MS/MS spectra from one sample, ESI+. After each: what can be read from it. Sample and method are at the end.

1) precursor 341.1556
70.0660 (342, C4H8N+), 72.0452 (333, C3H6NO+), 96.0449 (171, C5H6NO+), 126.0552 (169, C6H8NO2+), 144.0659 (123, C6H10NO3+), 152.0569 (660), 162.0762 (999, C6H12NO4+), 180.0868 (178, C6H14NO5+), 221.9953 (87), 240.0061 (148)
Call: Ion C12H25N2O9+, likely [M+H]+ of C12H24N2O9; structure open. (p = 0.90). RT = 11.5 min.
Chance of each structure for C12H24N2O9 [M+H]+: Glycan Chitobiose, NC1C(OC2C(CO)OC(O)C(N)C2O)OC(CO)C(O)C1O (30%); beta-GlcpN-(1->3)-GlcpN, NC1C(OC2C(N)C(O)OC(CO)C2O)OC(CO)C(O)C1O (8%); lactosediamine, NC(C=O)C(O)C(OC1OC(CO)C(O)C(O)C1N)C(O)CO (6%); NC1C(OC2OC(CO)C(O)C(O)C2N)OC(CO)C(O)C1O (4%); NC1C(OC2C(O)CC(N)(O)OC2CO)OC(CO)C(O)C1O (4%); other (48%)

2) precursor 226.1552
70.0660 (378, C4H8N+), 84.0815 (195, C5H10N+), 84.9604 (368), 86.0971 (267, C5H12N+), 101.9504 (209), 116.0710 (198, C5H10NO2+), 141.9587 (167), 143.9970 (379), 209.1286 (999, C11H17N2O2+), 226.1553 (553, precursor)
Call: Tentative composition C11H20N3O2+. (p = 0.86). RT = 11.4 min

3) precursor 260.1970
70.0660 (538, C4H8N+), 84.0815 (999, C5H10N+), 86.0971 (660, C5H12N+), 98.9848 (732), 116.0710 (421, C5H10NO2+), 129.1025 (612, C6H13N2O+), 136.9216 (390), 136.9313 (596), 147.1131 (575, C6H15N2O2+), 154.9420 (469)
Call: Tentative composition C12H26N3O3+. Likely class: Carboxylic acids and derivatives. (p = 0.61). RT = 11.5 min

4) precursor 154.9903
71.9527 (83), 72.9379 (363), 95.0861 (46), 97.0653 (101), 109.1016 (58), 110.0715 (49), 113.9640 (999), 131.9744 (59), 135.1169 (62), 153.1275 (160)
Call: Reads as iron adduct ion (FeC4H7N2O+). (p = 0.95). RT = 11.6 min

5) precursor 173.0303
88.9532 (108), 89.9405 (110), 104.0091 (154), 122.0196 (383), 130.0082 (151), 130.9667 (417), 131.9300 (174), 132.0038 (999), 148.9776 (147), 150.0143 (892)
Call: Formula: undetermined. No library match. RT = 11.5 min

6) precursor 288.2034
70.0659 (999, C4H8N+), 84.0449 (271, C4H6NO+), 84.0814 (357, C5H10N+), 84.9604 (259), 86.0971 (443, C5H12N+), 116.0709 (431, C5H10NO2+), 129.1022 (313, C6H13N2O+), 175.1193 (717, C6H15N4O2+), 204.8890 (265), 288.2029 (748, precursor)
Call: Tentative composition C12H26N5O3+. Likely class: Carboxylic acids and derivatives. (p = 0.54). RT = 11.6 min

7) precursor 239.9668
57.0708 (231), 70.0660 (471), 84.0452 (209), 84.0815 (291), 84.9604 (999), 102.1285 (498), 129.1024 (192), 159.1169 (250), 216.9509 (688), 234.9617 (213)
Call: Formula: undetermined. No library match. RT = 11.5 min

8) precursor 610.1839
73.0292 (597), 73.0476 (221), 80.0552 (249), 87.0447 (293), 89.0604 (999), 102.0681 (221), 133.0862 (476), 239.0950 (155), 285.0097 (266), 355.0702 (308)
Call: By mass alone: 133.0862 C6H13O3+, 89.0604 C4H9O2+, 87.0447 C4H7O2+. Possible markers: 133.0862 (polyethylene glycol unit), 89.0604 (polyethylene glycol unit). Formula: undetermined. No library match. RT = 11.5 min

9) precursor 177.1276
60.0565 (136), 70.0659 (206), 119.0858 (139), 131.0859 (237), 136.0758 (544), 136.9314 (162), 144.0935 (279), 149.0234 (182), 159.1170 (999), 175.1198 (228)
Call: Neutral losses: H2O to 159.1170, C2H6O to 131.0859. By mass alone: 159.1170 C12H15+, 131.0859 C10H11+, 119.0858 C9H11+. Formula: undetermined. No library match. RT = 11.6 min

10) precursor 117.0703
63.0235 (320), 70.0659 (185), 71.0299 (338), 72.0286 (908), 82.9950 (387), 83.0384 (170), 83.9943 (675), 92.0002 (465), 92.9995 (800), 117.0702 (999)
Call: By mass alone: 63.0235 C5H3+. Formula: undetermined. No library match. RT = 11.5 min

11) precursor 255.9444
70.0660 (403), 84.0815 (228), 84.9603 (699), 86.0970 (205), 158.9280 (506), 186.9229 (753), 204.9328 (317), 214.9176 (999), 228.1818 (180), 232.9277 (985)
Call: Formula: undetermined. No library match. RT = 11.6 min

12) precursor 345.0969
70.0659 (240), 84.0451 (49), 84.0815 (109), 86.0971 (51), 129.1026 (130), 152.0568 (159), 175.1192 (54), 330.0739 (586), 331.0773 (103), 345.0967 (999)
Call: By mass alone: 129.1026 C6H13N2O+, 86.0971 C5H12N+, 84.0815 C5H10N+, 84.0451 C4H6NO+. Possible markers: 84.0815 (lysine or pipecolate immonium). Formula: undetermined. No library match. RT = 11.5 min

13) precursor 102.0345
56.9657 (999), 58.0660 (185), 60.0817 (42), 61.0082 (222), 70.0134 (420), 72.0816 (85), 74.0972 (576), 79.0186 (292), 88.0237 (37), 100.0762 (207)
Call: Formula: undetermined. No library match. RT = 11.6 min

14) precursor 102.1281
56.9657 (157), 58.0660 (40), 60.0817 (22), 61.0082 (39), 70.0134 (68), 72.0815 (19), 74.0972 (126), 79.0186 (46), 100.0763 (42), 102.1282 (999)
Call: The ion is C6H16N+. A better scan would help confirm this. RT = 11.6 min

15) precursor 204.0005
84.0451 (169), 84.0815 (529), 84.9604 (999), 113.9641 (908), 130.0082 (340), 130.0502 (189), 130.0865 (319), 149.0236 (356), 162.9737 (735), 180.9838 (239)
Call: Formula: undetermined. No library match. RT = 11.4 min

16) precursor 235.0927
60.0453 (397, C2H6NO+), 84.0451 (336, C4H6NO+), 84.9603 (231), 88.0399 (163, C3H6NO2+), 106.0504 (999, C3H8NO3+), 130.0501 (295, C5H8NO3+), 172.0607 (172, C7H10NO4+), 192.9404 (118), 193.9304 (170), 210.9510 (272)
Call: [M+H]+ of C8H14N2O6; best candidate, uncertain: NC(CCC(=O)NC(CO)C(=O)O)C(=O)O. (p = 0.59). RT = 11.5 min.
Chance of each structure for C8H14N2O6 [M+H]+: NC(CCC(=O)NC(CO)C(=O)O)C(=O)O (59%); other (41%)

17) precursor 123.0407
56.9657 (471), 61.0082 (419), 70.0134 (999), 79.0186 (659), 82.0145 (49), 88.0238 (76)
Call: Reads as magnesium adduct ion (MgC4H7N2O+). (p = 0.75). RT = 11.5 min

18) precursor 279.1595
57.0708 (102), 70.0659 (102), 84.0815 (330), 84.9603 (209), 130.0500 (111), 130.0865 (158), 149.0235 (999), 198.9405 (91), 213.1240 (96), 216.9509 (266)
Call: By mass alone: 149.0235 C8H5O3+, 130.0865 C6H12NO2+, 84.0815 C5H10N+. Possible markers: 149.0235 (phthalate), 84.0815 (lysine or pipecolate immonium). Formula: undetermined. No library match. RT = 11.7 min

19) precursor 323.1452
84.9604 (149), 90.0556 (399, C3H8NO2+), 112.0510 (230), 188.0920 (533, C8H14NO4+), 206.1027 (480, C8H16NO5+), 216.0869 (176, C9H14NO5+), 234.0974 (999, C9H16NO6+), 246.0972 (278, C10H16NO6+), 305.1343 (261), 323.1450 (528, precursor)
Call: Ion C12H23N2O8+, likely [M+H]+ of C12H22N2O8; structure open. (p = 0.78). RT = 11.5 min

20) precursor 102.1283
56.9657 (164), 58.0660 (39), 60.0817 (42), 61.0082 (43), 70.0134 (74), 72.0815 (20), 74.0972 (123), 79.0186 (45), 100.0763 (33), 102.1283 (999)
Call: Neutral losses: C2H4 to 74.0972, C3H6 to 60.0817. Formula: undetermined. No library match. RT = 11.4 min

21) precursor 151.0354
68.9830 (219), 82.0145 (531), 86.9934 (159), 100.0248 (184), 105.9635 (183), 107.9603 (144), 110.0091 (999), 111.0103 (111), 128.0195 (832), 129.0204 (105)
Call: Formula: undetermined. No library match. RT = 11.6 min

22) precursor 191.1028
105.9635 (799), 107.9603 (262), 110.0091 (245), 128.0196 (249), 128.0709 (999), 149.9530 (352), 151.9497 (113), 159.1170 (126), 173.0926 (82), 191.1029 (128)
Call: The ion is C7H15N2O4+. Possibly formed in the source. Some main peaks are unassigned, so the spectrum may be mixed. RT = 11.5 min

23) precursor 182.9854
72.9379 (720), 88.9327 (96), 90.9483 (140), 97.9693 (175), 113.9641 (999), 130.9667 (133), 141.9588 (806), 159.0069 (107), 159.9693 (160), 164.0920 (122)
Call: Likely inorganic or metal-containing ion. (p = 0.80). RT = 11.4 min

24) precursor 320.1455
70.0660 (94, C4H8N+), 128.0709 (999, C6H10NO2+), 130.0502 (99, C5H8NO3+), 152.0231 (152, C6H4N2O3+•), 161.0284 (171), 173.0923 (308, C7H13N2O3+), 174.0764 (121, C7H12NO4+), 191.1028 (547, C7H15N2O4+), 218.0441 (144), 227.0493 (88)
Call: Tentatively gamma-glutamyl-meso-diaminopimelic acid, NC(CCCC(NC(=O)CCC(N)C(=O)O)C(=O)O)C(=O)O or a related isomer (C12H21N3O7, [M+H]+). Likely class: Carboxylic acids and derivatives. (p = 0.51). RT = 11.5 min.
Chance of each structure for C12H21N3O7 [M+H]+: gamma-glutamyl-meso-diaminopimelic acid, NC(CCCC(NC(=O)CCC(N)C(=O)O)C(=O)O)C(=O)O (26%); other (74%)

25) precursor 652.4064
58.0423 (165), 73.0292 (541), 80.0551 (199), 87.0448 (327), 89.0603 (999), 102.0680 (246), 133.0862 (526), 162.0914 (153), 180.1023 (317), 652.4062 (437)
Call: By mass alone: 162.0914 C10H12NO+, 133.0862 C6H13O3+, 89.0603 C4H9O2+, 87.0448 C4H7O2+. Possible markers: 133.0862 (polyethylene glycol unit), 89.0603 (polyethylene glycol unit). Formula: undetermined. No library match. RT = 11.5 min

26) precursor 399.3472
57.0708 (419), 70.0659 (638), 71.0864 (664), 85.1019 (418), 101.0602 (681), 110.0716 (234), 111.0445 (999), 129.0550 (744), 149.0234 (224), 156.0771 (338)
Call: By mass alone: 156.0771 C6H10N3O2+, 149.0234 C8H5O3+, 129.0550 C6H9O3+, 111.0445 C6H7O2+, 110.0716 C5H8N3+, 101.0602 C5H9O2+, 85.1019 C6H13+. Possible markers: 149.0234 (phthalate), 110.0716 (histidine immonium). Formula: undetermined. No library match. RT = 11.5 min

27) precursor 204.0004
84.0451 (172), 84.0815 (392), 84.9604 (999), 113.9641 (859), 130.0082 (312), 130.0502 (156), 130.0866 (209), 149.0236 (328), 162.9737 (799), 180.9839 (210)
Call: Formula: undetermined. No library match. RT = 11.6 min

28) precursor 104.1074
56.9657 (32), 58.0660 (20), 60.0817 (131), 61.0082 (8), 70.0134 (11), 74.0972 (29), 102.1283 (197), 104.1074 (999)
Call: Tentative composition C5H14NO+. RT = 11.6 min

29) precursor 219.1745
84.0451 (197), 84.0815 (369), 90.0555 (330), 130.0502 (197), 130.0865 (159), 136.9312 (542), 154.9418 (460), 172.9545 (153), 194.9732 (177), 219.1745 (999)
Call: Formula: undetermined. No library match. RT = 11.5 min

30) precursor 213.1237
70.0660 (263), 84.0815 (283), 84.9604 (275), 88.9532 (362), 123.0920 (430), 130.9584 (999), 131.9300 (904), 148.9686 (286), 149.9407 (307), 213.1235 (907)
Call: Neutral losses: C5H7NO3 to 84.0815. By mass alone: 123.0920 C7H11N2+, 84.0815 C5H10N+. Possible markers: 84.0815 (lysine or pipecolate immonium). Formula: undetermined. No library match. RT = 11.5 min

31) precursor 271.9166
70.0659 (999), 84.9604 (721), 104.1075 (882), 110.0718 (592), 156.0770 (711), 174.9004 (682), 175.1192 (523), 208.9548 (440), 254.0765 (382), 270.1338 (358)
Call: Formula: undetermined. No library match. RT = 11.5 min

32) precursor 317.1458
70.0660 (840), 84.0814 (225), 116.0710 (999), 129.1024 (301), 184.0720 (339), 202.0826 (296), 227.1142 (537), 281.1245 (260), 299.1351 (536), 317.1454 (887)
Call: Neutral losses: 2 H2O to 281.1245. By mass alone: 129.1024 C6H13N2O+, 116.0710 C5H10NO2+, 84.0814 C5H10N+. Possible markers: 84.0814 (lysine or pipecolate immonium). Formula: undetermined. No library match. RT = 11.4 min

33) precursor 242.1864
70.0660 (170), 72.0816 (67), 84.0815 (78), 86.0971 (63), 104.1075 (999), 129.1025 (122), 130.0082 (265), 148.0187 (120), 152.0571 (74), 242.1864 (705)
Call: By mass alone: 129.1025 C6H13N2O+, 104.1075 C5H14NO+, 86.0971 C5H12N+, 84.0815 C5H10N+. Possible markers: 104.1075 (choline). Ranked ion formulas (unconfirmed): C12H24N3O2+ (score 0.12, explains 45%). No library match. RT = 11.5 min

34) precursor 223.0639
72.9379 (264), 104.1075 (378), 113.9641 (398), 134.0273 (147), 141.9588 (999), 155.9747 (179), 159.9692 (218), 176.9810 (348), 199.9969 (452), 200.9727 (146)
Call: Formula: undetermined. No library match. RT = 11.4 min

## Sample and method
Organism: Streptomyces nojiriensis
MS platform: Q Exactive HF
Strain: JCM 3382
Genome: CP071139
Genotype: wild type
Material: culture extract
Study: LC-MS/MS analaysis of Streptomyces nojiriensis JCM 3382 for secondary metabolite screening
